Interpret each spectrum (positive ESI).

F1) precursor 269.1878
[[69.0702, 9.7] <C5H9+>, [81.0700, 19.4] <C6H9+ loss of C13H16O>, [85.0649, 40.8] <C5H9O+ loss of C14H16>, [95.0855, 14.5] <C7H11+ loss of C12H14O>, [98.9842, 19.9], [99.0804, 8.9] <C6H11O+ loss of C13H14>, [109.1012, 8.0] <C8H13+ loss of C11H12O>, [121.1011, 10.3], [125.0961, 9.5] <C8H13O+ loss of C11H12>, [155.1067, 11.0], [167.0856, 10.1] <C13H11+ loss of C6H14O>, [169.1012, 20.8] <C13H13+ loss of C6H12O>, [171.0804, 52.9] <C12H11O+ loss of C7H14>, [209.1325, 32.2] <C16H17+ loss of C3H8O>, [211.1480, 19.7] <C16H19+ loss of C3H6O>, [213.1274, 88.9] <C15H17O+ loss of C4H8>, [223.2057, 11.1], [226.1349, 7.5], [227.1432, 68.4] <C16H19O+ loss of C3H6>, [251.1787, 15.8] <C19H23+ loss of H2O>, [251.2009, 8.8], [269.1898, 100.0] <precursor>]
Result: Tentative composition C19H25O+. (p = 0.79). Retention time: 5.1 min.

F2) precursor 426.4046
[[57.0704, 3.1], [67.0546, 2.5], [69.0702, 4.3] <C5H9+>, [71.0858, 3.4], [81.0700, 4.2] <C6H9+>, [83.0856, 5.1] <C6H11+>, [95.0856, 5.6] <C7H11+>, [97.1012, 3.5], [100.0757, 13.9] <C5H10NO+>, [107.0855, 2.0], [109.1012, 4.1] <C8H13+>, [114.0914, 7.5] <C6H12NO+>, [121.1011, 2.6], [133.1012, 2.4], [135.0804, 2.9], [149.0961, 2.9], [171.1493, 3.2], [188.1757, 2.5], [296.2942, 100.0] <C19H38NO+ loss of C6H14N2O>, [297.2975, 6.8], [409.3791, 3.3], [426.4055, 97.0] <precursor>]
Result: C25H52N3O2+; most likely C25H51N3O2 as [M+H]+. No structure assigned. (p = 0.77). Retention time: 5.2 min.

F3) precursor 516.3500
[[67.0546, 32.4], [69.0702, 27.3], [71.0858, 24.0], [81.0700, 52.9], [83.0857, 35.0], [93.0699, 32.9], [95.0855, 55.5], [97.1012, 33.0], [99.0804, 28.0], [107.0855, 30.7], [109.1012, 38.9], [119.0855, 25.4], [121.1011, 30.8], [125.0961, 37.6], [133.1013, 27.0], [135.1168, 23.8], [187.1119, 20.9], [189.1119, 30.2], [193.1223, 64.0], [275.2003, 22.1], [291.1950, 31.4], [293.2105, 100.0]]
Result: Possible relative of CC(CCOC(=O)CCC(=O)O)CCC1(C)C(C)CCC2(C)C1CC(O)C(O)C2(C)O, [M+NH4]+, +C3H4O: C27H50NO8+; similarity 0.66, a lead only. Ranked ion formulas (unconfirmed): C27H50NO8+ 0.11. Low-mass fragments fit 119.0855 C9H11+, 109.1012 C8H13+, 107.0855 C8H11+, 97.1012 C7H13+, 95.0855 C7H11+, 93.0699 C7H9+, 83.0857 C6H11+, 81.0700 C6H9+, 71.0858 C5H11+, 69.0702 C5H9+, 67.0546 C5H7+. Retention time: 5.2 min.

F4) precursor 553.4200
[[67.0546, 52.6] <C5H7+>, [69.0702, 39.4] <C5H9+>, [71.0859, 25.6] <C5H11+>, [79.0544, 27.3] <C6H7+>, [81.0701, 100.0] <C6H9+>, [83.0856, 32.9] <C6H11+>, [93.0699, 46.3] <C7H9+>, [95.0855, 92.0] <C7H11+>, [97.1012, 26.5] <C7H13+>, [99.0804, 40.2] <C6H11O+>, [105.0699, 30.5] <C8H9+>, [107.0855, 41.4] <C8H11+>, [109.1012, 57.0] <C8H13+>, [119.0856, 36.7] <C9H11+>, [121.1012, 47.9], [123.1168, 26.0] <C9H15+>, [131.0856, 28.2] <C10H11+>, [133.1012, 35.3], [135.1167, 31.1], [145.1012, 28.8] <C11H13+>, [147.1169, 28.7] <C11H15+>, [159.1168, 25.9] <C12H15+>]
Result: Tentative composition C31H57N2O6+. (p = 0.51). Retention time: 5.2 min.
Possible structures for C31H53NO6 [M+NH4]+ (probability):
CCCCCC=CC(C)=CC1CC(C)CC=CCCC(O)C(OC(N)=O)CCC(C)CC(O)C(C)C(=O)O1: 33%
other: 67%

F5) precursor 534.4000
[[55.0547, 30.1] <C4H7+>, [57.0704, 34.6] <C4H9+>, [67.0546, 43.0] <C5H7+>, [69.0702, 62.6] <C5H9+>, [71.0858, 31.7] <C5H11+>, [81.0700, 83.6] <C6H9+>, [83.0857, 75.3] <C6H11+>, [95.0855, 79.0] <C7H11+>, [97.1012, 79.5] <C7H13+>, [107.0855, 33.7] <C8H11+>, [109.1012, 70.2] <C8H13+>, [111.1168, 32.3] <C8H15+>, [121.1012, 32.4], [133.1011, 32.5], [147.1169, 29.2] <C11H15+>, [155.1066, 44.2] <C9H15O2+>, [173.1174, 100.0] <C9H17O3+>, [245.2264, 38.1] <C18H29+>, [263.2366, 43.8] <C18H31O+>, [281.2473, 29.6] <C18H33O2+>, [299.2575, 44.4] <C18H35O3+>, [499.3638, 57.3] <C28H51O7+ loss of H2O + NH3>]
Result: Tentative composition C28H56NO8+. (p = 0.53). Retention time: 5.2 min.

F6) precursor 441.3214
[[55.0547, 23.5] <C4H7+>, [57.0704, 23.3] <C4H9+>, [67.0546, 22.0] <C5H7+>, [69.0702, 100.0] <C5H9+>, [81.0700, 48.6] <C6H9+>, [83.0856, 58.7] <C6H11+>, [95.0855, 54.3] <C7H11+>, [97.0648, 26.4] <C6H9O+>, [97.1012, 58.0] <C7H13+>, [107.0855, 22.4] <C8H11+>, [109.1012, 38.6] <C8H13+>, [111.1168, 21.9] <C8H15+>, [119.0855, 23.2] <C9H11+>, [121.1011, 24.1], [123.1167, 22.1] <C9H15+>, [133.1011, 29.2], [143.0702, 89.9] <C7H11O3+>, [147.1167, 25.4] <C11H15+>, [149.0961, 71.2] <C10H13O+>, [161.0809, 37.1] <C7H13O4+>, [161.1325, 22.2] <C12H17+>, [441.3218, 28.1] <precursor>]
Result: Tentative composition C25H45O6+. (p = 0.56). Retention time: 5.2 min.

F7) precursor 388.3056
[[57.0704, 25.0] <C4H9+>, [67.0546, 17.5] <C5H7+>, [69.0702, 15.7] <C5H9+>, [71.0858, 12.6] <C5H11+>, [81.0700, 31.5] <C6H9+>, [83.0856, 10.2] <C6H11+>, [93.0699, 10.8] <C7H9+>, [95.0855, 31.7] <C7H11+>, [107.0855, 10.6] <C8H11+>, [109.1012, 26.1] <C8H13+>, [121.1011, 17.8], [123.1168, 14.7] <C9H15+>, [127.1117, 14.5] <C8H15O+>, [135.1167, 17.7], [141.1273, 16.0] <C9H17O+>, [153.1274, 20.5] <C10H17O+>, [169.1223, 17.4] <C10H17O2+>, [169.1587, 13.6] <C11H21O+>, [183.1380, 48.9] <C11H19O2+>, [251.2366, 20.3] <C17H31O+ loss of C4H11NO4>, [279.2314, 42.6] <C18H31O2+ loss of C3H11NO3>, [353.2689, 100.0] <C21H37O4+ loss of H2O + NH3>]
Result: Probably MG 18:2;O, C21H38O5, as [M+NH4]+. (p = 0.83). Retention time: 5.2 min.

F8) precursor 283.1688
[[55.0548, 11.7] <C4H7+>, [57.0704, 30.5] <C4H9+>, [67.0546, 14.1] <C5H7+>, [69.0702, 28.2] <C5H9+>, [71.0858, 22.9] <C5H11+>, [81.0700, 28.3] <C6H9+>, [83.0857, 22.2] <C6H11+>, [85.1013, 16.1] <C6H13+ loss of C13H10O2>, [95.0855, 31.5] <C7H11+ loss of C12H12O2>, [97.1012, 20.5] <C7H13+ loss of C12H10O2>, [107.0855, 10.1] <C8H11+ loss of C11H12O2>, [109.1012, 22.9] <C8H13+ loss of C11H10O2>, [121.1012, 11.7], [135.1168, 9.9], [155.1066, 14.7] <C9H15O2+ loss of C10H8>, [195.1169, 17.9] <C15H15+ loss of C4H8O2>, [222.1042, 12.2] <C16H14O+•>, [223.1118, 54.9] <C16H15O+ loss of C3H8O>, [242.2842, 100.0], [246.2297, 9.7], [265.1584, 61.6] <C19H21O+ loss of H2O>, [283.1689, 44.4] <precursor>]
Result: Composition C19H23O2+; not identified further. (p = 1.00). Retention time: 5.2 min.
Possible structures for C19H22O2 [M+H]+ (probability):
Miltirone, CC(C)C1=Cc2ccc3c(c2C(=O)C1=O)CCCC3(C)C: 16%
other: 84%

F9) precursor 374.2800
[[81.0700, 5.9] <C6H9+>, [83.0492, 6.5] <C5H7O+>, [95.0855, 4.8] <C7H11+>, [97.0648, 100.0] <C6H9O+>, [98.0680, 10.5], [107.0855, 4.0] <C8H11+>, [109.0647, 94.4] <C7H9O+>, [110.0680, 10.6], [121.1011, 4.0], [123.0803, 6.7] <C8H11O+>, [133.1011, 3.2], [135.1167, 4.1], [145.1011, 3.3], [147.1167, 3.2], [149.0961, 10.5] <C10H13O+>, [159.1168, 5.8] <C12H15+>, [333.1456, 9.4], [337.2521, 8.0], [338.2554, 3.9], [355.2631, 11.6] <C22H33N3O+•>, [356.2659, 6.4], [374.2762, 20.3] <precursor>]
Result: Tentative composition C22H36N3O2+. (p = 0.57). Retention time: 5.2 min.

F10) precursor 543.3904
[[57.0703, 31.3] <C4H9+>, [67.0546, 58.8] <C5H7+>, [69.0702, 60.9] <C5H9+>, [81.0700, 95.9] <C6H9+>, [83.0856, 74.4] <C6H11+>, [93.0699, 40.1] <C7H9+>, [95.0855, 100.0] <C7H11+>, [97.1012, 97.0] <C7H13+>, [107.0855, 48.8] <C8H11+>, [109.1012, 70.5] <C8H13+>, [119.0854, 35.4] <C9H11+>, [121.1011, 55.9], [123.1167, 38.1] <C9H15+>, [125.0961, 67.1] <C8H13O+>, [133.1011, 43.2], [135.1167, 37.8], [147.1167, 32.5] <C11H15+>, [189.1120, 51.1] <C9H17O4+>, [227.1276, 66.7] <C12H19O4+>, [245.1379, 33.1] <C12H21O5+>, [245.2261, 32.6] <C18H29+>, [263.2367, 39.0] <C18H31O+>]
Result: Tentative composition C30H55O8+. (p = 0.56). Retention time: 5.3 min.

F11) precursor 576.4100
[[57.0704, 24.1] <C4H9+>, [67.0546, 24.6] <C5H7+>, [69.0702, 20.3] <C5H9+>, [71.0859, 22.2] <C5H11+>, [81.0700, 44.0] <C6H9+>, [83.0857, 27.3] <C6H11+>, [93.0700, 20.7] <C7H9+>, [95.0855, 44.8] <C7H11+>, [97.1012, 37.1] <C7H13+>, [107.0854, 20.6] <C8H11+>, [109.1012, 33.1] <C8H13+>, [121.1012, 26.5], [125.0961, 37.5] <C8H13O+>, [141.1273, 22.0] <C9H17O+>, [189.1121, 35.9] <C9H17O4+>, [227.1278, 100.0] <C12H19O4+>, [245.1380, 52.3] <C12H21O5+>, [277.2158, 21.0] <C18H29O2+>, [279.2315, 24.8] <C18H31O2+>, [295.2262, 18.1] <C18H31O3+>, [353.2685, 21.9] <C21H37O4+>, [523.3640, 23.8] <C30H51O7+ loss of 2 H2O + NH3>]
Result: C30H58NO9+; most likely C30H54O9 as [M+NH4]+. No structure assigned. A better scan would help confirm this. (p = 0.92). Retention time: 5.3 min.
Possible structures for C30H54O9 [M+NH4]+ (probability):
Anapoe-X-114, CC(C)(C)CC(C)(C)c1ccc(OCCOCCOCCOCCOCCOCCOCCOCCO)cc1: 48%
CCCCCCCCc1ccc(OCCOCCOCCOCCOCCOCCOCCOCCO)cc1: 10%
other: 42%

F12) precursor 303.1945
[[69.0702, 16.7] <C5H9+>, [74.0603, 35.5], [81.0700, 31.2] <C6H9+>, [93.0698, 19.6] <C7H9+>, [95.0855, 41.3] <C7H11+>, [107.0854, 21.8] <C8H11+ loss of C11H16O3>, [109.1012, 29.3] <C8H13+ loss of C11H14O3>, [119.0856, 20.0] <C9H11+ loss of C10H16O3>, [121.1011, 25.3], [123.1168, 57.3] <C9H15+ loss of C10H12O3>, [133.1010, 24.2], [145.1011, 17.0] <C11H13+ loss of C8H14O3>, [147.0803, 25.5] <C10H11O+ loss of C9H16O2>, [149.0961, 38.0] <C10H13O+ loss of C9H14O2>, [187.1118, 29.3] <C13H15O+ loss of C6H12O2>, [188.1154, 17.8], [189.0910, 48.0] <C12H13O2+ loss of C7H14O>, [215.1068, 74.1] <C14H15O2+ loss of C5H12O>, [267.1733, 34.1] <C19H23O+ loss of 2 H2O>, [285.1837, 63.5] <C19H25O2+ loss of H2O>, [285.2199, 100.0], [303.1943, 28.5] <precursor>]
Result: C19H27O3+; most likely C19H26O3 as [M+H]+. No structure assigned. (p = 0.82). Retention time: 5.3 min.

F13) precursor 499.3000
[[57.0704, 19.1] <C4H9+>, [67.0546, 12.5] <C5H7+>, [69.0702, 9.0] <C5H9+>, [71.0858, 16.6] <C5H11+>, [81.0700, 18.9] <C6H9+>, [83.0857, 11.2] <C6H11+>, [85.1013, 10.4] <C6H13+>, [93.0699, 9.0] <C7H9+>, [95.0855, 20.3] <C7H11+>, [97.1012, 11.3] <C7H13+>, [98.9842, 7.3] <H4O4P+>, [107.0855, 7.6] <C8H11+>, [109.1012, 16.6] <C8H13+>, [121.1011, 8.1], [123.1167, 6.4] <C9H15+>, [135.1167, 6.4], [155.0104, 16.9] <C3H8O5P+>, [277.2158, 6.9], [295.2259, 12.6], [327.2890, 100.0] <C20H39O3+ loss of C3H9O6P>, [328.2927, 6.7], [499.3021, 9.8] <precursor>]
Result: Tentatively the lipid LPG 17:0 (C23H47O9P, [M+H]+). (p = 0.64). Retention time: 5.3 min.

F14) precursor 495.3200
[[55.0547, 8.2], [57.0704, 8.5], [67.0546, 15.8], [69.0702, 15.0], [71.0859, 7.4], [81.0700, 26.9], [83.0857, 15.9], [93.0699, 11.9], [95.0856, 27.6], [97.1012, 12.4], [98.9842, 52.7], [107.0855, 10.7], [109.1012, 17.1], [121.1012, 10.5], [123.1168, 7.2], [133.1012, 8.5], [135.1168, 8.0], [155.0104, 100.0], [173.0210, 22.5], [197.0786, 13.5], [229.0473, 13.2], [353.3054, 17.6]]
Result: Low-mass fragments fit 123.1168 C9H15+, 109.1012 C8H13+, 107.0855 C8H11+, 97.1012 C7H13+, 95.0856 C7H11+, 93.0699 C7H9+, 83.0857 C6H11+, 81.0700 C6H9+, 71.0859 C5H11+, 69.0702 C5H9+, 67.0546 C5H7+, 57.0704 C4H9+, 55.0547 C4H7+. Retention time: 5.3 min.

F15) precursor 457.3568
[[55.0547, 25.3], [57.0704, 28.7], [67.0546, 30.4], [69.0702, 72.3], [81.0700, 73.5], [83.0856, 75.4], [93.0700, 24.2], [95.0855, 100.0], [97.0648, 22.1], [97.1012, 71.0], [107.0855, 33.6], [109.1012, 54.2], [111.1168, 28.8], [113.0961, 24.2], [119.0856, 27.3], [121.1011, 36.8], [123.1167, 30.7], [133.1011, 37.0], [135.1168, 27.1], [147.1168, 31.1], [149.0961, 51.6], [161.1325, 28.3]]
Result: Low-mass fragments fit 161.1325 C12H17+, 147.1168 C11H15+, 123.1167 C9H15+, 119.0856 C9H11+, 111.1168 C8H15+, 109.1012 C8H13+, 107.0855 C8H11+, 97.1012 C7H13+, 95.0855 C7H11+, 93.0700 C7H9+, 83.0856 C6H11+, 81.0700 C6H9+, 69.0702 C5H9+, 67.0546 C5H7+, 57.0704 C4H9+, 55.0547 C4H7+. Retention time: 5.3 min.

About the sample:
Organism or sample type: Homo sapiens
Acquired on: Q Exactive
Preparation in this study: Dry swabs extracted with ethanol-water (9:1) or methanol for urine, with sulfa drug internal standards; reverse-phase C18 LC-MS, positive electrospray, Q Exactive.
Study design: Metabolomics of human urine, feces and swabs of skin, oral, nasal, anal and vaginal sites from women living along an urbanization gradient, from jungle villages to the city. The design compares rural and urban living within each body site.
Run details: method: C18 positive ESI, Q Exactive; clinical group: healthy; extract: ethanol-water (9:1); material: feces
Dataset: Amerindians UrbanizationGradient
MassIVE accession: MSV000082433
